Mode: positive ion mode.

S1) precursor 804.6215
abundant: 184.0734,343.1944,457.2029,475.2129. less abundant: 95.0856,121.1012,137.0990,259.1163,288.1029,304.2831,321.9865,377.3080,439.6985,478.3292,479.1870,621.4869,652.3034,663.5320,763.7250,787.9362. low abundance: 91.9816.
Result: Small ions: 121.1012 C9H13+, 95.0856 C7H11+. Formula: undetermined. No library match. RT 19.4 min.

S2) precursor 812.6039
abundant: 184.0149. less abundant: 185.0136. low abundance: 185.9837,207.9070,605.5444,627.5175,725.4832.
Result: Tentative composition C46H85NO8P+. What was isolated is the M+2 isotope of that ion. (p = 0.58). RT 19.9 min.

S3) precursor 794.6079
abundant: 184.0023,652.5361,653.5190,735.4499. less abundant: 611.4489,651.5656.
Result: Tentative composition C46H85NO7P+. A better scan would help confirm this. RT 19.9 min.

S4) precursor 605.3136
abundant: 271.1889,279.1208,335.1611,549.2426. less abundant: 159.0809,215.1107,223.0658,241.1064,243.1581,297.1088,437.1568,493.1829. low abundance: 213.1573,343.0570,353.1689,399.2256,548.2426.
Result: Composition C33H51O6P2+; not identified further. A better scan would help confirm this. RT 20.3 min.

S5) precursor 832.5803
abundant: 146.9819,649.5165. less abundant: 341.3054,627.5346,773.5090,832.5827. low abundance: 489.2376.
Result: Tentatively the lipid PC 38:4 (C46H84NO8P, [M+Na]+). (p = 0.50). RT 20.6 min.
Assigned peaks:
- 146.9819 C2H5NaO4P+
- 341.3054 C21H41O3+
- 489.2376 C25H39NaO6P+
- 773.5090 C43H75NaO8P+ loss of C3H9N
- 832.5827 precursor

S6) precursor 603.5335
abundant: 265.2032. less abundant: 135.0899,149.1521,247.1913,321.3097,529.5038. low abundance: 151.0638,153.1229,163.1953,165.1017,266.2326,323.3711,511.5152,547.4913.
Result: Tentative composition C39H71O4+. RT 20.9 min.

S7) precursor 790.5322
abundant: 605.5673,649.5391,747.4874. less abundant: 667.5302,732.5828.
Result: Tentative composition C43H78NNaO8P+. A better scan would help confirm this. RT 21.1 min.

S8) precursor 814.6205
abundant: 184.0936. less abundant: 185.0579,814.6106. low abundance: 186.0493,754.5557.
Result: Tentative composition C46H87NO8P+. What was isolated is the M+2 isotope of that ion. RT 21.3 min.

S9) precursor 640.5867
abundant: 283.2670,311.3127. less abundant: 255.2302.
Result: Tentative composition C39H78NO5+. Some main peaks are unassigned, so the spectrum may be mixed. RT 21.5 min.

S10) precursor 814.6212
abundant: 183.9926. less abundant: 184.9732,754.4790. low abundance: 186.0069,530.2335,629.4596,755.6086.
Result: Tentative composition C46H87NO8P+. What was isolated is the M+2 isotope of that ion. (p = 0.79). RT 21.8 min.

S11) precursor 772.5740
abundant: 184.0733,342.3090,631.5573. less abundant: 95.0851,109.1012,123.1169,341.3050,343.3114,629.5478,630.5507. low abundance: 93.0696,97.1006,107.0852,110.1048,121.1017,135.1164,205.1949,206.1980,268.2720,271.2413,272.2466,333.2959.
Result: Tentative composition C43H81NO8P+. What was isolated is the M+2 isotope of that ion. (p = 0.80). RT 22.1 min.

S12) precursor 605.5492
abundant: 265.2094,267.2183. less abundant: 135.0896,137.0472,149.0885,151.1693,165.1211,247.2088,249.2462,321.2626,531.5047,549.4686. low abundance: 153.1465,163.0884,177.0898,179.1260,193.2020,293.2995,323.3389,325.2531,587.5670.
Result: Tentative composition C39H73O4+. A better scan would help confirm this. RT 22.2 min.

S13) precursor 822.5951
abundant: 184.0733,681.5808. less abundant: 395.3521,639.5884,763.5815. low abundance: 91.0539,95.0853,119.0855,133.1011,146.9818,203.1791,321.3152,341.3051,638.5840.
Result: Tentative composition C47H85NO8P+. (p = 0.80). RT 22.5 min.
Assigned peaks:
- 184.0733 C5H15NO4P+
- 341.3051 C21H41O3+
- 395.3521 C25H47O3+
- 681.5808 C45H77O4+ loss of C2H8NO4P

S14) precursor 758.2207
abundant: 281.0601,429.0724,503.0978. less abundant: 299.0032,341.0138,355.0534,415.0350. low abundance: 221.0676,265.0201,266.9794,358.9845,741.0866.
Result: Likely siloxane background ion. A better scan would help confirm this. (p = 0.93). RT 22.6 min.

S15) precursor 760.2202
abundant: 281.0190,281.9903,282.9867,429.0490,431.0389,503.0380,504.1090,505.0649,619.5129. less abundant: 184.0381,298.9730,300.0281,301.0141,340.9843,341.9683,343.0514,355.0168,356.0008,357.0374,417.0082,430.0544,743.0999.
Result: Likely siloxane background ion. A better scan would help confirm this. (p = 0.93). RT 22.7 min.

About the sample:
Organism: Homo sapiens
Mass spectrometer: LTQ Orbitrap Velos
Study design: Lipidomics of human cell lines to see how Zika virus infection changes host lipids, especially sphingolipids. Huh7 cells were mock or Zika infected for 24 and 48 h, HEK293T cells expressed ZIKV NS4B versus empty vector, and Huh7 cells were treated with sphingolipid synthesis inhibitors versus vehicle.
Time: 24 h post infection
Treatment: Zika virus infection
Material: cultured cells (lipid extract)
Strain: Huh7 cell line
Method: positive ion mode lipidomics, LC-MS/MS
Project: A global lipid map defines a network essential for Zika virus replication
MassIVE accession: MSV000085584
